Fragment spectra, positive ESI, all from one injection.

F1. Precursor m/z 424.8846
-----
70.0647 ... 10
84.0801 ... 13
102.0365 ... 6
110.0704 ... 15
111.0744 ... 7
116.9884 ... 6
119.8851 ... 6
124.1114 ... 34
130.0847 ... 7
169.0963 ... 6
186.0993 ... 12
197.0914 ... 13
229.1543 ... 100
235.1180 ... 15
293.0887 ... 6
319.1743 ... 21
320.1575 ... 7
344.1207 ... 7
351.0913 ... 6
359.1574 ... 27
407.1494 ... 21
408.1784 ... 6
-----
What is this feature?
Low-mass fragments fit 169.0963 C8H13N2O2+, 124.1114 C8H14N+, 110.0704 C5H8N3+, 84.0801 C5H10N+, 70.0647 C4H8N+. Eluted at 38 s.

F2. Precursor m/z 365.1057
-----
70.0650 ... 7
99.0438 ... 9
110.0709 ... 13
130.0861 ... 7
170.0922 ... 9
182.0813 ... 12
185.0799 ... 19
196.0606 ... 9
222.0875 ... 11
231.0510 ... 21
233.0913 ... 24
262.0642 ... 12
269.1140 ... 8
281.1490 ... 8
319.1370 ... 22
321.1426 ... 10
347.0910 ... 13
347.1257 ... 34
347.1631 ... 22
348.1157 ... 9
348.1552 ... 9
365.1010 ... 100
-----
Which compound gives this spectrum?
Low-mass fragments fit 130.0861 C6H12NO2+, 110.0709 C5H8N3+, 99.0438 C5H7O2+, 70.0650 C4H8N+. Eluted at 38 s.

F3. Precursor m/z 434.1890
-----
169.0967 ... 16 C8H13N2O2+
183.1121 ... 2 C9H15N2O2+
201.0687 ... 10
235.0562 ... 3
240.1703 ... 2 C12H22N3O2+ (C5H10N2O2S2 lost)
252.0831 ... 2
257.1965 ... 4 C12H25N4O2+ (C5H7NO2S2 lost)
266.0984 ... 3 C9H20N3O2S2+ (C8H12N2O2 lost)
272.1422 ... 3 C12H22N3O2S+ (C5H10N2O2S lost)
289.1686 ... 4 C12H25N4O2S+ (C5H7NO2S lost)
304.1140 ... 2 C12H22N3O2S2+ (C5H10N2O2 lost)
306.1299 ... 5 C12H24N3O2S2+ (C5H8N2O2 lost)
323.1561 ... 17 C12H27N4O2S2+ (C5H5NO2 lost)
347.1552 ... 2 C14H27N4O2S2+ (C3H5NO2 lost)
363.1146 ... 2 C13H23N4O4S2+ (C4H9N lost)
368.2278 ... 2 C17H30N5O4+ (H2S2 lost)
374.1668 ... 6 C15H28N5O2S2+ (C2H4O2 lost)
375.1507 ... 2 C15H27N4O3S2+ (C2H5NO lost)
392.1775 ... 7 C15H30N5O3S2+ (C2H2O lost)
416.1779 ... 10 C17H30N5O3S2+ (H2O lost)
417.1620 ... 4
434.1881 ... 100 precursor
-----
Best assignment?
C17H32N5O4S2+; most likely C17H31N5O4S2 as [M+H]+. No structure assigned. This scan alone may not settle the call. Eluted at 40 s.

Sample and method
Source given for the study: environmental samples
Mass spectrometer: LTQ Orbitrap Elite
Study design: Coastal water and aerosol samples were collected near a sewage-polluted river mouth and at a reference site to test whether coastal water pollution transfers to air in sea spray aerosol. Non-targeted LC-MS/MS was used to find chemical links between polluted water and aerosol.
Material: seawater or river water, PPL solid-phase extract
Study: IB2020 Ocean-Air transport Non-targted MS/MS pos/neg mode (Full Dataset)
